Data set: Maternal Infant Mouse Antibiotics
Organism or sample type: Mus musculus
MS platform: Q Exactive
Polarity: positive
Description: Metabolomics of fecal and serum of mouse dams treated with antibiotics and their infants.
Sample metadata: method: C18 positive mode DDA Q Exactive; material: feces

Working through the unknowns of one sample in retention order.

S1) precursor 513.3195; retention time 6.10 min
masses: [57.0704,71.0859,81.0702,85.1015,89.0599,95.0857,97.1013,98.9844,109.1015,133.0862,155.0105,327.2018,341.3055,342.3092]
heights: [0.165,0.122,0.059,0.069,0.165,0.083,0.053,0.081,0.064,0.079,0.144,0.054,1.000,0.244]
assignment: ["C4H9+","C5H11+","C6H9+","C6H13+","C4H9O2+","C7H11+","C7H13+","H4O4P+","C8H13+","C6H13O3+","C3H8O5P+",null,"C21H41O3+",null]
-> Tentatively the lipid LPG 18:0 (C24H49O9P, [M+H]+).

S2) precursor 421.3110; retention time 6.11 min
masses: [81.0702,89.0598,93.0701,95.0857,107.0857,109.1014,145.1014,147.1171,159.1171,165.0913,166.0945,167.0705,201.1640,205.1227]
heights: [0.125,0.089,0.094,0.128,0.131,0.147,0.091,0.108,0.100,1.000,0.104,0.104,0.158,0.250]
assignment: ["C6H9+",null,"C7H9+","C7H11+","C8H11+","C8H13+","C11H13+","C11H15+","C12H15+","C10H13O2+",null,null,"C15H21+","C13H17O2+"]
-> Tentative composition C29H41O2+.
Candidates, with the chance of each: CC(C)=CCCC(C)=CC=CC(C)=CC=CC1(C)CCc2c(C)c(O)c(C)c(C)c2O1 as [M+H]+ 19% | COc1cc(C)c(OC)c(CC=C(C)CC(O)C=C(C)CCC=C(C)C(O)CC=C(C)C)c1 as [M+H-2H2O]+ (in silico) 5% | CC(=CCCC(C)=CCCC1(C)CCc2c(C)c(O)c(C)c(C)c2O1)CCC=C(CO)CO as [M+H-2H2O]+ 3% | not listed 73%

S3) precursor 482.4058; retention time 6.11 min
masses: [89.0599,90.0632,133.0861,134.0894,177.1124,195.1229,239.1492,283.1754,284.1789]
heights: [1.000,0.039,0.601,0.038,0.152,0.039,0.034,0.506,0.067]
assignment: [null,null,null,null,null,null,null,"C12H27O7+",null]
-> Likely formula C25H52O7 ([M+NH4]+, ion C25H56NO7+). Class: Organooxygen compounds.
Candidates for C25H52O7 [M+NH4]+, with the chance of each: CCCCCCCCCCCCCOCCOCCOCCOCCOCCOCCO 27% | CCCCCCCCCCCC(C)OCCOCCOCCOCCOCCOCCO (in silico) 8% | not listed 65%

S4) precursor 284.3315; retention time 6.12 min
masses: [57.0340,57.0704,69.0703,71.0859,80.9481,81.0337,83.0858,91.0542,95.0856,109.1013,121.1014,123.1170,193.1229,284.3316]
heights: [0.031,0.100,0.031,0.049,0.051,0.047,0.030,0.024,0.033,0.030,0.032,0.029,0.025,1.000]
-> Tentative composition C19H42N+.

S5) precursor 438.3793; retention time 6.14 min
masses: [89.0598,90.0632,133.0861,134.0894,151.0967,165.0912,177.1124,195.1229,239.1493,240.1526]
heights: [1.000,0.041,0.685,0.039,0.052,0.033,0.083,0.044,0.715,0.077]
assignment: [null,null,null,null,"C6H15O4+",null,null,"C8H19O5+","C10H23O6+",null]
-> Likely formula C23H48O6 ([M+NH4]+, ion C23H52NO6+). Class: Organooxygen compounds.
Candidates for C23H48O6 [M+NH4]+, with the chance of each: 2-[2-[2-[2-(2-tridecoxyethoxy)ethoxy]ethoxy]ethoxy]ethanol, CCCCCCCCCCCCCOCCOCCOCCOCCOCCO 20% | CCCCCCCCCCCC(C)OCCOCCOCCOCCOCCO (in silico) 11% | not listed 69%

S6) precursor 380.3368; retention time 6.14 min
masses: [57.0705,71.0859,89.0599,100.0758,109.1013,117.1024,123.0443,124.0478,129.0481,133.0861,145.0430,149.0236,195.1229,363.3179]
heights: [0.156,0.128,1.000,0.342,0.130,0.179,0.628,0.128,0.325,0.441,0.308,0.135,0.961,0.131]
assignment: ["C4H9+","C5H11+",null,null,"C8H13+",null,null,null,null,null,null,null,"C8H19O5+",null]
-> Tentative composition C20H46NO5+. A better scan would help confirm this.

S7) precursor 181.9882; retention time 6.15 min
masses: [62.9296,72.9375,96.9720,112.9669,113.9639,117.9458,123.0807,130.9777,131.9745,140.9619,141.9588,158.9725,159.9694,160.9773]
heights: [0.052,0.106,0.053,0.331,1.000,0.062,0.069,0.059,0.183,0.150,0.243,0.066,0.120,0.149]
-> Reads as inorganic or metal-containing ion.

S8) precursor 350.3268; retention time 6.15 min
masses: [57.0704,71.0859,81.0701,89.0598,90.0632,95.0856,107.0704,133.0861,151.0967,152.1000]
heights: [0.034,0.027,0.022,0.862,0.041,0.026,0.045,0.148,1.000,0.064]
assignment: [null,null,null,null,null,null,"C4H11O3+",null,"C6H15O4+",null]
-> Tentatively 2-[2-(2-tridecoxyethoxy)ethoxy]ethanol, CCCCCCCCCCCCCOCCOCCOCCO or a related isomer (C19H40O4, [M+NH4]+). Class: Organooxygen compounds.
Candidates for C19H40O4 [M+NH4]+, with the chance of each: 2-[2-(2-tridecoxyethoxy)ethoxy]ethanol, CCCCCCCCCCCCCOCCOCCOCCO 50% | 2-[2-(2-tridecan-2-yloxyethoxy)ethoxy]ethanol, CCCCCCCCCCCC(C)OCCOCCOCCO 9% | not listed 41%

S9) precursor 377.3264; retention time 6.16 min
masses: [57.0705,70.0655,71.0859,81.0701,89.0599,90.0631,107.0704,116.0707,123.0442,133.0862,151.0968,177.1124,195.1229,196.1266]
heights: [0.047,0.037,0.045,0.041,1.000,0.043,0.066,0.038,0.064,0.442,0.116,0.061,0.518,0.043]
assignment: ["C4H9+",null,"C5H11+","C6H9+",null,null,"C4H11O3+",null,null,null,"C6H15O4+",null,"C8H19O5+",null]
-> Tentatively 2-[2-[2-(2-tridecoxyethoxy)ethoxy]ethoxy]ethanol, CCCCCCCCCCCCCOCCOCCOCCOCCO or a related isomer (C21H44O5, [M+H]+). Class: Organooxygen compounds.
Candidates for C21H44O5 [M+H]+, with the chance of each: 2-[2-[2-(2-tridecoxyethoxy)ethoxy]ethoxy]ethanol, CCCCCCCCCCCCCOCCOCCOCCOCCO 59% | not listed 41%

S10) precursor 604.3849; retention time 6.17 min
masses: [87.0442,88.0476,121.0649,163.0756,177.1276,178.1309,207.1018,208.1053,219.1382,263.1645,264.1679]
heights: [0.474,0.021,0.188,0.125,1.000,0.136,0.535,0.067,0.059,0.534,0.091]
assignment: ["C4H7O2+",null,"C8H9O+","C10H11O2+","C12H17O+ from *Cc1cc(C)c(O)c(C(C)(C)C)c1",null,"C12H15O3+",null,"C14H19O2+ from *C(=O)CCc1cc(C)c(O)c(C(C)(C)C)c1","C16H23O3+ from *CCOC(=O)CCc1cc(C)c(O)c(C(C)(C)C)c1",null]
-> [M+NH4]+ of C34H50O8, probably Cc1cc(CCC(=O)OCCOCCOCCOC(=O)CCc2cc(C)c(O)c(C(C)(C)C)c2)cc(C(C)(C)C)c1O. Class: Benzene and substituted derivatives.
Candidates for C34H50O8 [M+NH4]+, with the chance of each: Cc1cc(CCC(=O)OCCOCCOCCOC(=O)CCc2cc(C)c(O)c(C(C)(C)C)c2)cc(C(C)(C)C)c1O 85% | not listed 15%

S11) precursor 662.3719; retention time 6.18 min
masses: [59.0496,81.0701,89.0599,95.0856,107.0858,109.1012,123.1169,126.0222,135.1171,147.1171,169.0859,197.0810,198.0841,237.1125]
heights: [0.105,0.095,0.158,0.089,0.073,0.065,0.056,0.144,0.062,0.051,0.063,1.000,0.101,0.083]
assignment: ["C3H7O+","C6H9+",null,"C7H11+","C8H11+","C8H13+","C9H15+","C2H8NO3S+","C10H15+","C11H15+","C9H13O3+","C10H13O4+",null,"C13H17O4+"]
-> Tentative composition C36H56NO8S+.

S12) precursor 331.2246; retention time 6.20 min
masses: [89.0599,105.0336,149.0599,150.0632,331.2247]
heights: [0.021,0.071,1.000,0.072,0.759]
assignment: [null,"C7H5O+","C9H9O2+",null,"precursor"]
-> Tentative composition C19H32NaO3+. This ion alone may not settle the call.

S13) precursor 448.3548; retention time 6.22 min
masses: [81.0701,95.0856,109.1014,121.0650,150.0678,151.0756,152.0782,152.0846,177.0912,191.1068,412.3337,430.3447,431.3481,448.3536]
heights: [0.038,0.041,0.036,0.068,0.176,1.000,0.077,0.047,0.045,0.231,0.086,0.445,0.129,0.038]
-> Candidate ion formulas, none certain: C24H51NO4P+ 0.32; C26H46N3O3+ 0.15. Mass differences fit H2O to 430.3447. Small ions: 151.0756 C9H11O2+, 121.0650 C8H9O+.

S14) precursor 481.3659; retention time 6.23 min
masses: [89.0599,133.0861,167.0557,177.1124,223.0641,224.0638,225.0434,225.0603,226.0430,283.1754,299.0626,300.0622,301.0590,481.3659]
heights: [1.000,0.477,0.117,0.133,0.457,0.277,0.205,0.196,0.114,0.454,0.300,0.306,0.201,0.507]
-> Ion formula C30H50NaO3+; adduct and structure open. This ion alone may not settle the call.

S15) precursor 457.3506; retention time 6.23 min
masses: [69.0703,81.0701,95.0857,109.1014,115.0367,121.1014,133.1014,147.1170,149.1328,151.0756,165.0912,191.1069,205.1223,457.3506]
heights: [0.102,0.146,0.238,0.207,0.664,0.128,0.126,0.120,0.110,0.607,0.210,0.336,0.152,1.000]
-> Small ions: 151.0756 C9H11O2+, 149.1328 C11H17+, 147.1170 C11H15+, 133.1014 C10H13+, 109.1014 C8H13+, 95.0857 C7H11+, 81.0701 C6H9+, 69.0703 C5H9+.

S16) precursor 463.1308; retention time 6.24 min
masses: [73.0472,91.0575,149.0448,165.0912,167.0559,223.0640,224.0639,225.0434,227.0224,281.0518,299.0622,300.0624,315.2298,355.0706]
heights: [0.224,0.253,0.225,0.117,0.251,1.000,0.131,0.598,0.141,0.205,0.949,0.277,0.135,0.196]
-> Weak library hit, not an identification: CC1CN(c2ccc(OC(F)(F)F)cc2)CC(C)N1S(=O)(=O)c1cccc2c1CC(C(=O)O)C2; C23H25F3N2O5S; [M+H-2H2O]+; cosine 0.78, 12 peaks. Small ions: 149.0448 C5H9O5+.

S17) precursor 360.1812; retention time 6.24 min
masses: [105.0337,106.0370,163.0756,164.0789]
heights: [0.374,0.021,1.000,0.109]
assignment: ["C7H5O+",null,"C10H11O2+",null]
-> [M+NH4]+ of C20H22O5; best candidate, uncertain: Di(propylene glycol) dibenzoate, CC(COCC(C)OC(=O)c1ccccc1)OC(=O)c1ccccc1. Class: Benzene and substituted derivatives.
Candidates for C20H22O5 [M+NH4]+, with the chance of each: Di(propylene glycol) dibenzoate, CC(COCC(C)OC(=O)c1ccccc1)OC(=O)c1ccccc1 63% | 2-(2-benzoyloxypropoxy)propyl benzoate, CC(COC(=O)c1ccccc1)OCC(C)OC(=O)c1ccccc1 14% | 2-(1-benzoyloxypropan-2-yloxy)propyl benzoate, CC(COC(=O)c1ccccc1)OC(C)COC(=O)c1ccccc1 6% | 3-(3-benzoyloxypropoxy)propyl benzoate, O=C(OCCCOCCCOC(=O)c1ccccc1)c1ccccc1 4% | not listed 13%

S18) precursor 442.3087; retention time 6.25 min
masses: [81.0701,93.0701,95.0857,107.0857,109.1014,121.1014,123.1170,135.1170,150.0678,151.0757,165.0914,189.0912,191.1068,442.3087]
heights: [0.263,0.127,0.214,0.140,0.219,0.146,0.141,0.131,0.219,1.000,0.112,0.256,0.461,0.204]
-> Candidate ion formulas, none certain: C24H45NO4P+ 0.66. If right, neutral C24H44NO4P, [M+H]+. Assuming C24H45NO4P+: main product ions: 135.1170 C10H15+, 123.1170 C9H15+, 109.1014 C8H13+, 107.0857 C8H11+, 95.0857 C7H11+, 93.0701 C7H9+, 81.0701 C6H9+.

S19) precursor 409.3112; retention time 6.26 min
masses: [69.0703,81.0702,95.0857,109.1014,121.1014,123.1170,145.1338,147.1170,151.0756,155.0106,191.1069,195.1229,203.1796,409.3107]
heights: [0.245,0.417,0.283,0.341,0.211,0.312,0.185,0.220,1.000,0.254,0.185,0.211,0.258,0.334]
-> Small ions: 151.0756 C9H11O2+, 147.1170 C11H15+, 145.1338 C7H17N2O+, 123.1170 C9H15+, 109.1014 C8H13+, 95.0857 C7H11+, 81.0702 C6H9+, 69.0703 C5H9+.

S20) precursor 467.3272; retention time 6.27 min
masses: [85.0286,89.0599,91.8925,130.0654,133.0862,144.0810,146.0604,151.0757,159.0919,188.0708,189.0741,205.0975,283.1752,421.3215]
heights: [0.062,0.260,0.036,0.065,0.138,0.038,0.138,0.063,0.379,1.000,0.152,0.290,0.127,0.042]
assignment: ["C4H5O2+",null,null,"C9H8N+",null,null,"C9H8NO+","C9H11O2+","C10H11N2+","C11H10NO2+",null,"C11H13N2O2+",null,"C28H41N2O+ (loss of CH2O2)"]
-> Tentatively the lipid FA 18:2 amide of tryptophan (C29H42N2O3, [M+H]+).

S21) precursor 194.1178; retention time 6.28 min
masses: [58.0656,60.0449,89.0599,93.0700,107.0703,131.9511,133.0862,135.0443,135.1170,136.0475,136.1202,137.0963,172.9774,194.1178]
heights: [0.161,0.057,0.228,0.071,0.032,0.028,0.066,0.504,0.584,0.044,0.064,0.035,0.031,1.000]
assignment: ["C3H8N+","C2H6NO+",null,"C7H9+",null,null,null,"C8H7O2+ (loss of C3H9N)","C10H15+ (loss of CHNO2)",null,null,"C9H13O+ (loss of C2H3NO)",null,"precursor"]
-> Tentative composition C11H16NO2+.
Candidates, with the chance of each: (3-carboxyphenyl)methyl-trimethylazanium, C[N+](C)(C)Cc1cccc(C(=O)O)c1 as [M]+ 30% | (4-carboxyphenyl)methyl-trimethylazanium, C[N+](C)(C)Cc1ccc(C(=O)O)cc1 as [M]+ 17% | 1,3-Benzodioxolylbutanamine, CCC(N)Cc1ccc2c(c1)OCO2 as [M+H]+ 7% | not listed 46%

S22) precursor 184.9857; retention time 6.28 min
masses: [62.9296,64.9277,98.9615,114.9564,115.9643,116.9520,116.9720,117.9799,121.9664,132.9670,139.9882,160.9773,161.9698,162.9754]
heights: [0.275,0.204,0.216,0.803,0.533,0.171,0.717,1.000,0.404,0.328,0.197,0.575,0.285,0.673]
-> Reads as inorganic or metal-containing ion.

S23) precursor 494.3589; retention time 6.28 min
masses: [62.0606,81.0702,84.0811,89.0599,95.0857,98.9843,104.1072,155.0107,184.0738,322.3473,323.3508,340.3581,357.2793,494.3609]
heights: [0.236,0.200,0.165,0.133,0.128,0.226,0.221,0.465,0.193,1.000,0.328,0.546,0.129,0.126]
assignment: ["C2H8NO+","C6H9+","C5H10N+",null,"C7H11+","H4O4P+","C5H14NO+","C3H8O5P+","C5H15NO4P+","C22H44N+",null,"C22H46NO+","C24H37O2+","precursor"]
-> Tentatively the lipid LPE O-20:1 (C25H52NO6P, [M+H]+). A better scan would help confirm this.

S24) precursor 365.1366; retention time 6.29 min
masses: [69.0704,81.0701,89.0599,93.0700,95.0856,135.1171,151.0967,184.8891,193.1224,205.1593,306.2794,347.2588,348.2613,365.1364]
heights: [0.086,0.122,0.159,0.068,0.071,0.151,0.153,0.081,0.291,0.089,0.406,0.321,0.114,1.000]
assignment: ["C5H9+","C6H9+",null,"C7H9+","C7H11+","C10H15+","C6H15O4+",null,"C12H17O2+",null,null,null,null,"precursor"]
-> Ion formula C20H22NaO5+; adduct and structure open. Class: Benzene and substituted derivatives. This ion alone may not settle the call.

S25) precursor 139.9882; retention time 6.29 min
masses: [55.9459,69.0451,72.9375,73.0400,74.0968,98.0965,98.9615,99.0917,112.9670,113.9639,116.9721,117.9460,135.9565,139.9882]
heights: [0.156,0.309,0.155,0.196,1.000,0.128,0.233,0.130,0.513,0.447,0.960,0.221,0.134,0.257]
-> Reads as inorganic or metal-containing ion. A better scan would help confirm this.

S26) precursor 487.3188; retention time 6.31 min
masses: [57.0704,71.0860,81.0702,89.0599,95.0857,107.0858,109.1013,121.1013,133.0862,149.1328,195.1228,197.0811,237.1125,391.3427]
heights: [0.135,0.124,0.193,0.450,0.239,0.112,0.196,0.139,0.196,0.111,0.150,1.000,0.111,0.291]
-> Candidate ion formulas, none certain: C26H48O6P+ 0.62. If right, neutral C26H47O6P, [M+H]+. Assuming C26H48O6P+: assigned ions: 149.1328 C11H17+, 109.1013 C8H13+, 107.0858 C8H11+, 95.0857 C7H11+, 81.0702 C6H9+, 71.0860 C5H11+, 57.0704 C4H9+.

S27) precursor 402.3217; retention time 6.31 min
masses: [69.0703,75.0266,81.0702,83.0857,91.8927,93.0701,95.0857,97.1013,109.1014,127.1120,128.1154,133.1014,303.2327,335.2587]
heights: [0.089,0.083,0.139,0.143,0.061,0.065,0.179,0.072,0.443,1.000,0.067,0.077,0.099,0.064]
assignment: ["C5H9+",null,"C6H9+","C6H11+",null,"C7H9+","C7H11+","C7H13+","C8H13+","C8H15O+",null,"C10H13+","C20H31O2+ (loss of C2H13NO3)","C21H35O3+ (loss of CH9NO2)"]
-> Tentative composition C22H44NO5+. A better scan would help confirm this.

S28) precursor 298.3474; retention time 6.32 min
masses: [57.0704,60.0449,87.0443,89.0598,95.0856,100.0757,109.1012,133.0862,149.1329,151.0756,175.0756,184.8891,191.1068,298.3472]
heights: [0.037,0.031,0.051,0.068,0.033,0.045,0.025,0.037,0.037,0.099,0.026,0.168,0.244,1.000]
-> Tentative composition C20H44N+. A better scan would help confirm this.

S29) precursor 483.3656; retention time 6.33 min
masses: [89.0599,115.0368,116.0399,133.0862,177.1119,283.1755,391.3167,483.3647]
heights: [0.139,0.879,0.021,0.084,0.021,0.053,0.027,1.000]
assignment: [null,"C3H8NaO3+",null,null,null,null,null,"precursor"]
-> Likely formula C26H52O6 ([M+Na]+, ion C26H52NaO6+).
